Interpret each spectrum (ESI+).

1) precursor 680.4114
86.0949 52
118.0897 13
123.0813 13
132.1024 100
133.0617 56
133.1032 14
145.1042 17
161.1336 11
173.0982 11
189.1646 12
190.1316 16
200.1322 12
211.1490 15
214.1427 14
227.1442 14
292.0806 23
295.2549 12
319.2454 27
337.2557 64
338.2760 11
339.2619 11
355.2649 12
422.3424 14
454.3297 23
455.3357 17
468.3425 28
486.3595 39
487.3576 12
Small ions: 161.1336 C12H17+. tR 293 s.

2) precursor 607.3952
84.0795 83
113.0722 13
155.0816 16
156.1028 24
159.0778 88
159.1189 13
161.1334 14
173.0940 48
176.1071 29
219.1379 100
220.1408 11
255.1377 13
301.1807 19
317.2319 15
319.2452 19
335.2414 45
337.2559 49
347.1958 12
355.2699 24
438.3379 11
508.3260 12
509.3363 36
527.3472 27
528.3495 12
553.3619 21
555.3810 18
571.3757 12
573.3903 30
Losses from the precursor: 2 H2O to 571.3757. Small ions: 161.1334 C12H17+, 113.0722 C5H9N2O+. tR 278 s.

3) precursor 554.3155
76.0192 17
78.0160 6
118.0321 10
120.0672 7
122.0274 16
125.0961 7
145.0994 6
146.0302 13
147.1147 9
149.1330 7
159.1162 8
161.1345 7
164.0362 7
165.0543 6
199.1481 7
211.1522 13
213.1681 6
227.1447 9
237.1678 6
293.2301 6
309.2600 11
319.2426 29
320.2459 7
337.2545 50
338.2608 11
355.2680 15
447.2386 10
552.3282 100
Best ion formula, uncertain: C29H48NO7S+. tR 291 s.

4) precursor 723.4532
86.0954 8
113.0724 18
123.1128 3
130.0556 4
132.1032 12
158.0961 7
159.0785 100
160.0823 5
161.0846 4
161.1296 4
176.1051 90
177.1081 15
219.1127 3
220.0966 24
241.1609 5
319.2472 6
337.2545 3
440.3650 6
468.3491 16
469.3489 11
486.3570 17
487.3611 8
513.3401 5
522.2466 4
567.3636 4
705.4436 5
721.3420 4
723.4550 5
Small ions: 132.1032 C6H14NO2+, 113.0724 C5H9N2O+. tR 294 s.

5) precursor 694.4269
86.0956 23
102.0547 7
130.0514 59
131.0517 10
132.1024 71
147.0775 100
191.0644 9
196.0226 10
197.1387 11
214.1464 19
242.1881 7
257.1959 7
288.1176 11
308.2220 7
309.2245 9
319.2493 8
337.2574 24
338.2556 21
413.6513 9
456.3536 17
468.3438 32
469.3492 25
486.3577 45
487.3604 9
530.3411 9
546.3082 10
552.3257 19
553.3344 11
Small ions: 130.0514 C5H8NO3+, 102.0547 C4H8NO2+. tR 293 s.

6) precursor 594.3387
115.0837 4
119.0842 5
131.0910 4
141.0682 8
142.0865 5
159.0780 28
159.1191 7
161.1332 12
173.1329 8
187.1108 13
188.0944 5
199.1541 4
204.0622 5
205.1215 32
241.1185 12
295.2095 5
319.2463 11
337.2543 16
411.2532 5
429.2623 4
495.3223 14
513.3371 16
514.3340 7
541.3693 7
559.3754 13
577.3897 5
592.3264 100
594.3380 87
Small ions: 173.1329 C13H17+, 161.1332 C12H17+. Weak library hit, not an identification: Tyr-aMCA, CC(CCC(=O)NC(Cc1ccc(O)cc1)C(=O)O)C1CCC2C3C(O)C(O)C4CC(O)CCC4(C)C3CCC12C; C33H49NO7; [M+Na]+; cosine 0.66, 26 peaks. tR 266 s.

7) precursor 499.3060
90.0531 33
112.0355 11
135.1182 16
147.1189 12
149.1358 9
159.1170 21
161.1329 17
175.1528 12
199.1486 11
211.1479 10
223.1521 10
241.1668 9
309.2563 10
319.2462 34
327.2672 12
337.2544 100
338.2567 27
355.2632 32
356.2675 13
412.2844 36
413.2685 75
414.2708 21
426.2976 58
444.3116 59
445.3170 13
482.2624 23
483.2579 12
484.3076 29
Losses from the precursor: C6H10O5 to 337.2544. Small ions: 161.1329 C12H17+, 159.1170 C12H15+, 135.1182 C10H15+. tR 260 s.

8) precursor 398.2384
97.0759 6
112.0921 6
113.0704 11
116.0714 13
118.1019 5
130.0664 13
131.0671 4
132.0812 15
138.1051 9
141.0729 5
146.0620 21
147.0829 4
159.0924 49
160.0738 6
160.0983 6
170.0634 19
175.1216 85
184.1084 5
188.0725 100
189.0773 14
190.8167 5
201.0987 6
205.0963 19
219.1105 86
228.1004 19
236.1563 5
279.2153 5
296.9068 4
Small ions: 159.0924 C10H11N2+, 132.0812 C9H10N+, 130.0664 C9H8N+, 116.0714 C5H10NO2+, 97.0759 C5H9N2+. tR 265 s.

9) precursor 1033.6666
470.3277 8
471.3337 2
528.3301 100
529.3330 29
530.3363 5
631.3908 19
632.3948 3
Best ion formula, uncertain: C58H94N2NaO12+. Much of the strong signal is not assigned to this ion. tR 283 s.

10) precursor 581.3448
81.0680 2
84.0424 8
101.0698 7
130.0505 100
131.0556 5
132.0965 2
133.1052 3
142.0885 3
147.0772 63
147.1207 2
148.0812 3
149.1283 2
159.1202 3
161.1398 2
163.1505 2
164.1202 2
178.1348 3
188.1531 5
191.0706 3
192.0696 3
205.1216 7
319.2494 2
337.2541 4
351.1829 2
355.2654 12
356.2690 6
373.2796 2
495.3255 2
Best ion formula, uncertain: C30H49N2O9+. tR 275 s.
Peak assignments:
355.2654 C24H35O2+
147.0772 C5H11N2O3+
130.0505 C5H8NO3+

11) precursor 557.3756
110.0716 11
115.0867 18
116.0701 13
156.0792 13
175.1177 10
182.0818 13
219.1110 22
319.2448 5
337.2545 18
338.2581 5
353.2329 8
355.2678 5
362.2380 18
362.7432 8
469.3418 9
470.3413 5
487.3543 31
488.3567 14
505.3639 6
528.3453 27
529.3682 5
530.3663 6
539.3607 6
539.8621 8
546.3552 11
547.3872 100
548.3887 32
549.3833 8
Small ions: 115.0867 C5H11N2O+, 110.0716 C5H8N3+. tR 277 s.

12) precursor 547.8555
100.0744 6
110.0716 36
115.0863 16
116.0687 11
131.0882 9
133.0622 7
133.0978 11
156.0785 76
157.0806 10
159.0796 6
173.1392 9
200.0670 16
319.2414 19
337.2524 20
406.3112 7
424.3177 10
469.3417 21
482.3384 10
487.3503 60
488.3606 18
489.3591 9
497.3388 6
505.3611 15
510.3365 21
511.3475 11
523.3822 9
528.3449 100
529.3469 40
Small ions: 133.0978 C5H13N2O2+, 115.0863 C5H11N2O+, 110.0716 C5H8N3+. tR 275 s.

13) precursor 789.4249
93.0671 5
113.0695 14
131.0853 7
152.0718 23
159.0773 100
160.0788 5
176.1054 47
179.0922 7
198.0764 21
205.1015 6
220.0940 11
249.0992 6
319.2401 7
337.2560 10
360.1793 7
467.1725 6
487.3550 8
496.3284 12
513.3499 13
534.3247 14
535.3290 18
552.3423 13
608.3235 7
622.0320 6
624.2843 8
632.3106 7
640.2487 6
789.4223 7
Small ions: 159.0773 C6H11N2O3+, 152.0718 C8H10NO2+. tR 253 s.

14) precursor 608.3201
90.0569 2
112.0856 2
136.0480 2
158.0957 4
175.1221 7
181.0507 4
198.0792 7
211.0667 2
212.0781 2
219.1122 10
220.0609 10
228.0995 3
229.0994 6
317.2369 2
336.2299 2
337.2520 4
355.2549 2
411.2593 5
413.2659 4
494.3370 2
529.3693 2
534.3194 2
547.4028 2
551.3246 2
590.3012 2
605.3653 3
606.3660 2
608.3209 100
Losses from the precursor: C2H2O3 to 534.3194. tR 254 s.

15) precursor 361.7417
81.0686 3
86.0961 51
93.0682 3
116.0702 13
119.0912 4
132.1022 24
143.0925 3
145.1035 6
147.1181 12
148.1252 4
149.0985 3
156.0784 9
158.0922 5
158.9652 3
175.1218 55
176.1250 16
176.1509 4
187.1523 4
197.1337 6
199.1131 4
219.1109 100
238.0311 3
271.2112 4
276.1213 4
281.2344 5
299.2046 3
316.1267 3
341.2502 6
Small ions: 147.1181 C11H15+, 86.0961 C5H12N+. tR 265 s.

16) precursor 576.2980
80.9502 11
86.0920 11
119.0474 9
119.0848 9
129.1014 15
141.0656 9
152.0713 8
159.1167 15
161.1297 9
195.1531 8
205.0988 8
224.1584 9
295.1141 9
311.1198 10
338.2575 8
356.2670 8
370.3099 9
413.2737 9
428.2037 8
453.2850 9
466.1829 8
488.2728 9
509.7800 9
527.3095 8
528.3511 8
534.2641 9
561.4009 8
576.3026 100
Best ion formula, uncertain: C29H47NNaO7S+. This ion alone may not settle the call. tR 291 s.
Peak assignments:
576.3026 C29H47NNaO7S+ (precursor)
534.2641 C27H43NaO7S+•
527.3095 C28H47O7S+ (loss of CNNa)
488.2728 C24H42NO7S+ (loss of C5H5Na)
370.3099 C23H41NNaO+
338.2575 C16H36NO6+
152.0713 C8H10NO2+
119.0474 C6H8NaO+

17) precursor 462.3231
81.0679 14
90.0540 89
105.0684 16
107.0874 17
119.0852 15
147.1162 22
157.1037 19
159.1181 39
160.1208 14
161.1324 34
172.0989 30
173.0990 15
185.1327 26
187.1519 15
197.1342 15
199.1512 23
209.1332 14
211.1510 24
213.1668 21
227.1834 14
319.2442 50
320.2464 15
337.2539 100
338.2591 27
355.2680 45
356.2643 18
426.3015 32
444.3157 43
The ion is C27H44NO5+. This scan alone may not settle the call. tR 259 s.

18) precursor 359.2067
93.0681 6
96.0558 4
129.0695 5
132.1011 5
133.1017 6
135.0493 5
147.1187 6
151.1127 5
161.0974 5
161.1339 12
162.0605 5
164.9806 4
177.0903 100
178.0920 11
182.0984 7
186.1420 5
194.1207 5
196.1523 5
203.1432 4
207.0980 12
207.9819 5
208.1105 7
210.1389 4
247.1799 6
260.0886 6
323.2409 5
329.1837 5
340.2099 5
Small ions: 161.1339 C12H17+, 133.1017 C10H13+. tR 258 s.

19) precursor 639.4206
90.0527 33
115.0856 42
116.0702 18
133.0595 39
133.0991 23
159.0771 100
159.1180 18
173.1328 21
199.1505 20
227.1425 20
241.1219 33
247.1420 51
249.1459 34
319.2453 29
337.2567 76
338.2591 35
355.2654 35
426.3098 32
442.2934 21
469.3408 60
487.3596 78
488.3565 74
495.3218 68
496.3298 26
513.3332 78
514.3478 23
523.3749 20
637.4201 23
Small ions: 173.1328 C13H17+, 159.1180 C12H15+, 159.0771 C6H11N2O3+. tR 252 s.

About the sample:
Mass spectrometer: maXis
This injection: material: synthetic conjugated bile acid mixture (bile acids CA, CDCA, DCA, HDCA, UDCA, muricholic acids with amino acids); run type: standard; method: maXis Q-ToF LC-MS/MS
Dataset: Synthetic Conjugated Bile Acid Mixtures qtof
MassIVE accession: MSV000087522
